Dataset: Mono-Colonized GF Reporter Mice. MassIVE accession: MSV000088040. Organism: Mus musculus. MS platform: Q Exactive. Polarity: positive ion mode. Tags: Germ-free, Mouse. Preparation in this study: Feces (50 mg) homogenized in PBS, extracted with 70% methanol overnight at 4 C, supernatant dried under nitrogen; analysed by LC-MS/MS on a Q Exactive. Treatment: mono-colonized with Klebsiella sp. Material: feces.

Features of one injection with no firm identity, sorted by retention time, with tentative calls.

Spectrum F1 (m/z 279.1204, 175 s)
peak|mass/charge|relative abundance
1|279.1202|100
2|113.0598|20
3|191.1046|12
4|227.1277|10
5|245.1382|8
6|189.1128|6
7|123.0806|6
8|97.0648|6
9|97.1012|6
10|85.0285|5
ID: Ion formula probably C13H20NaO5+. Estimated probability 0.58.
Fragment ions: 279.1202 = C13H20NaO5+ (precursor) | 227.1277 = C12H19O4+ loss of CHNaO | 191.1046 = C10H16NaO2+ loss of C3H4O3 | 189.1128 = C9H17O4+ loss of C4H3NaO | 113.0598 = C6H9O2+ | 97.1012 = C7H13+ | 97.0648 = C6H9O+ | 85.0285 = C4H5O2+

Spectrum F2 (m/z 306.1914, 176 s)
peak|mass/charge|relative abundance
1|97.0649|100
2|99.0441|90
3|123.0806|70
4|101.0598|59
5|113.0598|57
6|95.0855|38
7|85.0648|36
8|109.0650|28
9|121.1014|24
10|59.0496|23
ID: Likely formula C14H24O6 ([M+NH4]+, ion C14H28NO6+). Estimated probability 0.81.
Fragment ions: 121.1014 = C9H13+ | 113.0598 = C6H9O2+ | 109.0650 = C7H9O+ | 101.0598 = C5H9O2+ | 99.0441 = C5H7O2+ | 97.0649 = C6H9O+ | 95.0855 = C7H11+ | 85.0648 = C5H9O+ | 59.0496 = C3H7O+

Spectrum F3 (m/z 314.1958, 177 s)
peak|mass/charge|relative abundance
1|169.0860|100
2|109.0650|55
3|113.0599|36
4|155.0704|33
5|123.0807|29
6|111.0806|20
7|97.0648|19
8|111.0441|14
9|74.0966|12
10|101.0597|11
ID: Likely formula C16H24O5 ([M+NH4]+, ion C16H28NO5+). Estimated probability 0.87.
Fragment ions: 169.0860 = C9H13O3+ | 155.0704 = C8H11O3+ | 113.0599 = C6H9O2+ | 111.0806 = C7H11O+ | 111.0441 = C6H7O2+ | 109.0650 = C7H9O+ | 101.0597 = C5H9O2+ | 97.0648 = C6H9O+

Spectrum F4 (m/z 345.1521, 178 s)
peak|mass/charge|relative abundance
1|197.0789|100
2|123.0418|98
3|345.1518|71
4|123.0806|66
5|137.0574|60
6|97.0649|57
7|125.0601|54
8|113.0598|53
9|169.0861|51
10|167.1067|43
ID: Ion formula probably C14H26NaO8+. Estimated probability 0.65.
Fragment ions: 345.1518 = C14H26NaO8+ (precursor) | 197.0789 = C8H14NaO4+ | 169.0861 = C9H13O3+ | 167.1067 = C10H15O2+ | 137.0574 = C6H10NaO2+ | 125.0601 = C7H9O2+ | 123.0418 = C5H8NaO2+ | 113.0598 = C6H9O2+ | 97.0649 = C6H9O+

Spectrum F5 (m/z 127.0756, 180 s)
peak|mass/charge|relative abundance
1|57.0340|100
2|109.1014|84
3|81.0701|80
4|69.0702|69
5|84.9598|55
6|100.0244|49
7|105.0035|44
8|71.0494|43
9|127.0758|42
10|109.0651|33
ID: Losses from the precursor: H2O to 109.0651, CH2O2 to 81.0701. By mass alone: 109.0651 C7H9O+, 81.0701 C6H9+, 71.0494 C4H7O+, 69.0702 C5H9+, 57.0340 C3H5O+.

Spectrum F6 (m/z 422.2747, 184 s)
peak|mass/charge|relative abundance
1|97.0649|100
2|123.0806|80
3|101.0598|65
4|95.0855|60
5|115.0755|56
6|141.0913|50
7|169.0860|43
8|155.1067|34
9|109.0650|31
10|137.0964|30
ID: Likely formula C20H36O8 ([M+NH4]+, ion C20H40NO8+). Estimated probability 0.76.
Fragment ions: 169.0860 = C9H13O3+ | 155.1067 = C9H15O2+ | 141.0913 = C8H13O2+ | 137.0964 = C9H13O+ | 115.0755 = C6H11O2+ | 109.0650 = C7H9O+ | 101.0598 = C5H9O2+ | 97.0649 = C6H9O+ | 95.0855 = C7H11+

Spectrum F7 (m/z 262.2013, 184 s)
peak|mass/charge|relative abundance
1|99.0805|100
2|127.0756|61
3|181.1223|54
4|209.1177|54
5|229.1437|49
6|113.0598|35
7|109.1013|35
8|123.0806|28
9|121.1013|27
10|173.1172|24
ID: Likely formula C13H24O4 ([M+NH4]+, ion C13H28NO4+). Estimated probability 0.88.
Fragment ions: 181.1223 = C11H17O2+ loss of C2H11NO2 | 173.1172 = C9H17O3+ loss of C4H11NO | 127.0756 = C7H11O2+ | 121.1013 = C9H13+ | 113.0598 = C6H9O2+ | 109.1013 = C8H13+ | 99.0805 = C6H11O+

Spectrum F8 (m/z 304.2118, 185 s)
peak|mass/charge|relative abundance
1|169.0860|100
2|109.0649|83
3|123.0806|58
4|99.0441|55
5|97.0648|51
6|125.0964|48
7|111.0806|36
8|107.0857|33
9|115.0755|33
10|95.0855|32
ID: Ion formula probably C15H30NO5+. This ion alone may not settle the call. Estimated probability 0.76.
Fragment ions: 125.0964 = C8H13O+ | 115.0755 = C6H11O2+ | 111.0806 = C7H11O+ | 109.0649 = C7H9O+ | 107.0857 = C8H11+ | 99.0441 = C5H7O2+ | 97.0648 = C6H9O+ | 95.0855 = C7H11+
